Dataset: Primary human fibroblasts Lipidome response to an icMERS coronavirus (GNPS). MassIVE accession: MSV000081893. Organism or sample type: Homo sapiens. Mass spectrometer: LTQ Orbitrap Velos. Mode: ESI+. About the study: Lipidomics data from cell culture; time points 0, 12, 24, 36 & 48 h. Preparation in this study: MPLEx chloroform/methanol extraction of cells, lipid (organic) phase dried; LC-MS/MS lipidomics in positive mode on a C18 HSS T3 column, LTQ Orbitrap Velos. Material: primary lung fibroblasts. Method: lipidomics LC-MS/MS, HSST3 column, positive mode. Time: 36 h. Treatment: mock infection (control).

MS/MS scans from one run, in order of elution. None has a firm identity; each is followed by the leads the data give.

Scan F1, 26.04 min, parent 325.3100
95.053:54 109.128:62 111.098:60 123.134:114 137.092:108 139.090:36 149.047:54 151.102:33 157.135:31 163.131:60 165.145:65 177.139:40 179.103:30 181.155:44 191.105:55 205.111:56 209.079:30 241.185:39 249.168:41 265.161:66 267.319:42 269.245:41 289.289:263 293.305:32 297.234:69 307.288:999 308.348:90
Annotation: Losses from the precursor: 2 H2O to 289.289. Composition C21H41O2+; not identified further. A better scan would help confirm this. Much of the strong signal is not assigned to this ion.

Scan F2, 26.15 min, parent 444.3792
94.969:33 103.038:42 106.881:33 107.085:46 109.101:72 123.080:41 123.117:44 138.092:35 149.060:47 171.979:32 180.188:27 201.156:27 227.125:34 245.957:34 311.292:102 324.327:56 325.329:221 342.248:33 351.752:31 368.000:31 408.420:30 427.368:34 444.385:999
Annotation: By mass alone: 123.117 C9H15+, 109.101 C8H13+, 107.085 C8H11+, 103.038 C4H7O3+.

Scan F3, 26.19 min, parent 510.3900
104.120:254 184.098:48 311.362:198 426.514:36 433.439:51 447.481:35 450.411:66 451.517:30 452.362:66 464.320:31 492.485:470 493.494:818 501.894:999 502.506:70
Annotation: Best ion formula, uncertain: C26H57NO6P+. Much of the strong signal is not assigned to this ion.

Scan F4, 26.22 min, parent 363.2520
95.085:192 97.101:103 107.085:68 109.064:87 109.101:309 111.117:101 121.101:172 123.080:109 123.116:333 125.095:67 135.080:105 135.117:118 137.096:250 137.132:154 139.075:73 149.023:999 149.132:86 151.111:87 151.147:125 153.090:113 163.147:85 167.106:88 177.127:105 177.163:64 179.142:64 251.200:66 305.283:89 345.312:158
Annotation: Likely formula C22H34O4 ([M+H]+, ion C22H35O4+). Estimated probability 0.90.

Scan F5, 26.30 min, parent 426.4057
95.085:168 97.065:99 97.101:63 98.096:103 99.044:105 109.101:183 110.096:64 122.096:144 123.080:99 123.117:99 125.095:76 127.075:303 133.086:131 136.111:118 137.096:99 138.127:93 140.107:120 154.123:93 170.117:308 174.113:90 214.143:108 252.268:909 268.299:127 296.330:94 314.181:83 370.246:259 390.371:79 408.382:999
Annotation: By mass alone: 136.111 C9H14N+, 122.096 C8H12N+, 109.101 C8H13+, 98.096 C6H12N+, 95.085 C7H11+.

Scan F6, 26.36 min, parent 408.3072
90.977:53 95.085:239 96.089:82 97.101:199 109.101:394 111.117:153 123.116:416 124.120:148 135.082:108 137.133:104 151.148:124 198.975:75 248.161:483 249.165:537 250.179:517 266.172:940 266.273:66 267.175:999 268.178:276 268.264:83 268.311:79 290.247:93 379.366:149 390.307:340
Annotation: By mass alone: 123.116 C9H15+, 111.117 C8H15+, 109.101 C8H13+, 97.101 C7H13+, 95.085 C7H11+.

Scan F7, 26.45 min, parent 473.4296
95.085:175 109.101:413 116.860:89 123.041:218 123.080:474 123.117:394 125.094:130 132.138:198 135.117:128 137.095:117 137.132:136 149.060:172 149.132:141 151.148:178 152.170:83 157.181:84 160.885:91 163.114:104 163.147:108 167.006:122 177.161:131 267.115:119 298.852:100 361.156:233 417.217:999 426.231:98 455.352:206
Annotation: By mass alone: 151.148 C11H19+, 132.138 C7H18NO+, 123.117 C9H15+, 109.101 C8H13+, 95.085 C7H11+.

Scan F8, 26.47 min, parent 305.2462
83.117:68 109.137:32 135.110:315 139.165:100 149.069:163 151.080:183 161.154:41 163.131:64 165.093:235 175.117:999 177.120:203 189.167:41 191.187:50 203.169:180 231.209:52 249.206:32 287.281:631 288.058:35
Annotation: Best ion formula, uncertain: C20H33O2+. Much of the strong signal is not assigned to this ion.

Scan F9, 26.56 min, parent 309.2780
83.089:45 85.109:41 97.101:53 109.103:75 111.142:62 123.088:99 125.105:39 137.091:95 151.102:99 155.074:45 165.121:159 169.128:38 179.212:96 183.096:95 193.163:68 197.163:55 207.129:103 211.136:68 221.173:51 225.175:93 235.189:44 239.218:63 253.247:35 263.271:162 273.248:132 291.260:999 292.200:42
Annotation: Best ion formula, uncertain: C20H37O2+. Much of the strong signal is not assigned to this ion.

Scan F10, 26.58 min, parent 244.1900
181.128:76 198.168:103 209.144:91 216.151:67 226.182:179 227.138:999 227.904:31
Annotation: Best ion formula, uncertain: C13H26NO3+. Another ion of the same compound would help confirm this. Much of the strong signal is not assigned to this ion.

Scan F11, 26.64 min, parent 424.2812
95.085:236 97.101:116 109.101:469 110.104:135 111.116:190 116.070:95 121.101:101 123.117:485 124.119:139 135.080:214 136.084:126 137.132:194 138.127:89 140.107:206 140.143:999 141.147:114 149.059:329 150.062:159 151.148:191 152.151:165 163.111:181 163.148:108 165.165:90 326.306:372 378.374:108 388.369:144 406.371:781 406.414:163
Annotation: Losses from the precursor: H3PO4 to 326.306. By mass alone: 140.143 C9H18N+, 137.132 C10H17+, 123.117 C9H15+, 109.101 C8H13+, 95.085 C7H11+.

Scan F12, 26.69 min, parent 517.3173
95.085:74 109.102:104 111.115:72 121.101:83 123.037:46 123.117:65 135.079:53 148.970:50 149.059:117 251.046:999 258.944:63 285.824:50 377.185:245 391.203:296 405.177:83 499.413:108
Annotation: By mass alone: 123.117 C9H15+, 121.101 C9H13+, 111.115 C8H15+, 109.102 C8H13+, 95.085 C7H11+.

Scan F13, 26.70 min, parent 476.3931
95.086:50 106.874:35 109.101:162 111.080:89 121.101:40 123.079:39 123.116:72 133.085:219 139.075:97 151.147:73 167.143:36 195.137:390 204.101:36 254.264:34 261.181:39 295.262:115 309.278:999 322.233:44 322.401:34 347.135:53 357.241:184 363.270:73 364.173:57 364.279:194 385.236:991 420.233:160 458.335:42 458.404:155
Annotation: Likely formula C26H50O6 ([M+NH4]+, ion C26H54NO6+). Much of the strong signal is not assigned to this ion.

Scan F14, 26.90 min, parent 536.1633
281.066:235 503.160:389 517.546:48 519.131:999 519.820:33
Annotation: Reads as siloxane background ion. A better scan would help confirm this. Estimated probability 0.93.

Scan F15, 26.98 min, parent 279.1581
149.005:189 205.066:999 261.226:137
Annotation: Composition C16H23O4+; not identified further. A better scan would help confirm this. Much of the strong signal is not assigned to this ion.

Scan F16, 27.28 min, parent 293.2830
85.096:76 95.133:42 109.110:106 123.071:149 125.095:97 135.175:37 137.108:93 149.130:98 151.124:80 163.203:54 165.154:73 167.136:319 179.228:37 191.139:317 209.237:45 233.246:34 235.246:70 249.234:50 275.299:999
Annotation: Composition C20H37O+; not identified further. A better scan would help confirm this. Much of the strong signal is not assigned to this ion.

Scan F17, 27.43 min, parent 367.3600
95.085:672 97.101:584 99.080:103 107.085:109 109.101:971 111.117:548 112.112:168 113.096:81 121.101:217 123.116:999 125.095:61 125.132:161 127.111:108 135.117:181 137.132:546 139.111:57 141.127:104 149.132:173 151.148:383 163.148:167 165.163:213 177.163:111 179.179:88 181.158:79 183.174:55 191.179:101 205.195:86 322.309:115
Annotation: By mass alone: 123.116 C9H15+, 111.117 C8H15+, 109.101 C8H13+, 97.101 C7H13+, 95.085 C7H11+.

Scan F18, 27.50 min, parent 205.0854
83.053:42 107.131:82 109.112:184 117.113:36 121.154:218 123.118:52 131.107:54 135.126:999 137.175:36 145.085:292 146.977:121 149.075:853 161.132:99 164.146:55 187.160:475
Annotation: Composition C12H13O3+; not identified further. A better scan would help confirm this. Much of the strong signal is not assigned to this ion.

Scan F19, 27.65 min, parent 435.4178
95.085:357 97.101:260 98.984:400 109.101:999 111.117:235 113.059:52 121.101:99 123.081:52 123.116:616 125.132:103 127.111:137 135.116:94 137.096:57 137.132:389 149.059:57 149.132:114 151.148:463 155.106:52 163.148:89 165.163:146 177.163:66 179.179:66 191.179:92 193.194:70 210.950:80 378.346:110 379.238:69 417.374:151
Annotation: By mass alone: 151.148 C11H19+, 137.132 C10H17+, 123.116 C9H15+, 109.101 C8H13+, 95.085 C7H11+. Ranked ion formulas (unconfirmed): C29H55O2+, score 0.49.
